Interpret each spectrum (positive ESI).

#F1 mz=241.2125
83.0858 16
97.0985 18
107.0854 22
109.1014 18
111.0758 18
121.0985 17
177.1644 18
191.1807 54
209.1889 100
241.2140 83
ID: Unknown. Retention time: 7.6 min.

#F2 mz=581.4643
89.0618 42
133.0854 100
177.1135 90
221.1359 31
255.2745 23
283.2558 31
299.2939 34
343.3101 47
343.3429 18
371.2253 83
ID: Ion formula C31H65O9+; adduct and structure open. A better scan would help confirm this. Retention time: 7.7 min.

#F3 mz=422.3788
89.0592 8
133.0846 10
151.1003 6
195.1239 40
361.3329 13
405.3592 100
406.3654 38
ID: [M+NH4]+ of C23H48O5; a weak lead is 2-[2-[2-(2-pentadecoxyethoxy)ethoxy]ethoxy]ethanol, CCCCCCCCCCCCCCCOCCOCCOCCOCCO or something close to it. Class: Organooxygen compounds. Retention time: 7.7 min.
Candidates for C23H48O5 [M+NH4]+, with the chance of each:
  2-[2-[2-(2-pentadecoxyethoxy)ethoxy]ethoxy]ethanol, CCCCCCCCCCCCCCCOCCOCCOCCOCCO: 63%
  none of these: 37%
Assigned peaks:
  195.1239: C8H19O5+
  361.3329: C21H45O4+ (C2H7NO lost)
  405.3592: C23H49O5+ (NH3 lost)

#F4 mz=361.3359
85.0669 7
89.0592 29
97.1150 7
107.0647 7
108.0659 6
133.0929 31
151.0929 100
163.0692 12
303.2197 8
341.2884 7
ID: By mass alone: 108.0659 C3H10NO3+, 89.0592 C4H9O2+. Often a marker: 89.0592 (polyethylene glycol unit); isomers are possible. Retention time: 7.8 min.

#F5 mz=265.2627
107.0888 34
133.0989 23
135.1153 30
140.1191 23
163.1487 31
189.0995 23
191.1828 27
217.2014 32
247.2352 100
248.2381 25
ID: By mass alone: 163.1487 C12H19+. Retention time: 7.8 min.

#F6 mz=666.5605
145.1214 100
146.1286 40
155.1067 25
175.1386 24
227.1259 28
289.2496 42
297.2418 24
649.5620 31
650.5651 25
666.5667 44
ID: By mass alone: 146.1286 C6H16N3O+. Retention time: 8.0 min.

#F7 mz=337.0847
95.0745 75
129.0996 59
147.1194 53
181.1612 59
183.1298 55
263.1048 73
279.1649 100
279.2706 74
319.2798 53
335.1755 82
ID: No annotation. Retention time: 8.1 min.

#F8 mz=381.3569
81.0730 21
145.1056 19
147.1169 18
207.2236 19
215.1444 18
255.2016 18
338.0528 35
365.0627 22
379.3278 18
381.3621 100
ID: By mass alone: 147.1169 C11H15+. Retention time: 8.2 min.

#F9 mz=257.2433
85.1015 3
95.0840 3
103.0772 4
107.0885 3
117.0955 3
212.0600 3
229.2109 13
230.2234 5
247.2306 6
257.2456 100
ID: Neutral losses: C2H4 to 229.2109. Retention time: 8.2 min.

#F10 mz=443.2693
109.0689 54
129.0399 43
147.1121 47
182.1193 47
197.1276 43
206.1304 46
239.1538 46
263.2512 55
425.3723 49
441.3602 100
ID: By mass alone: 147.1121 C6H15N2O2+. Retention time: 8.2 min.

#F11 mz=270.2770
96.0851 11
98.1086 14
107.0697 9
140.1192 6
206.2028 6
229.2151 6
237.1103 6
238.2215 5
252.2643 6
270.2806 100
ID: Ion formula C17H36NO+; adduct and structure open. A better scan would help confirm this. Retention time: 8.2 min.

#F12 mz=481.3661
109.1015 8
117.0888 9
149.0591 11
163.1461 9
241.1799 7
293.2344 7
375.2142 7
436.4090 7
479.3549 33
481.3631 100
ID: Tentative composition C30H50NaO3+. Another ion of the same compound would help confirm this. Retention time: 8.3 min.

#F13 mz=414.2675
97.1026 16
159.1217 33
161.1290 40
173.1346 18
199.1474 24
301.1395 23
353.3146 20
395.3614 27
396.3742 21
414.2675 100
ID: No annotation. Retention time: 8.5 min.

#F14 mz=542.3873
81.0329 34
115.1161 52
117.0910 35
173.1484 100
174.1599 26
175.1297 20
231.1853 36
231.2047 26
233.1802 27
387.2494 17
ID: By mass alone: 174.1599 C8H20N3O+. Retention time: 8.5 min.

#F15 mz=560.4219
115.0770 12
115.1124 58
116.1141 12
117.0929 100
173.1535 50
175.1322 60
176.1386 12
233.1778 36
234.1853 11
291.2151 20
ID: By mass alone: 115.1124 C7H15O+. Retention time: 8.7 min.

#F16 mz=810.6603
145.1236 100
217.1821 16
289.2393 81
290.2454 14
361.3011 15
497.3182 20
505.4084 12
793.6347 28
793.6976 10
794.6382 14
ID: Tentative composition C51H88NO6+. Retention time: 8.8 min.

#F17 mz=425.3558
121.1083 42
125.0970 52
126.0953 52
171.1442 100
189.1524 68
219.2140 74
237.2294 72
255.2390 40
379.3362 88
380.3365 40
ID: Neutral losses: CH3NO to 380.3365. By mass alone: 125.0970 C8H13O+. Retention time: 9.0 min.

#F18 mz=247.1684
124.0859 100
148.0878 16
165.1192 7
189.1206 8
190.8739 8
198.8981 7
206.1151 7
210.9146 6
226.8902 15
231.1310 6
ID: Tentative composition C16H23O2+. Some main peaks are unassigned, so the spectrum may be mixed. Retention time: 10.0 min.

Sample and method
Species: Homo sapiens
Acquired on: maXis
Preparation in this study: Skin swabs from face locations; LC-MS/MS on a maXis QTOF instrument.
Material: facial skin swab
Time: day 1, 4 hours after first use
Treatment: Colgate facial cleanser
Data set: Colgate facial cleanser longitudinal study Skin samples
Keywords: Facial cleanser, skin, temporal
Repository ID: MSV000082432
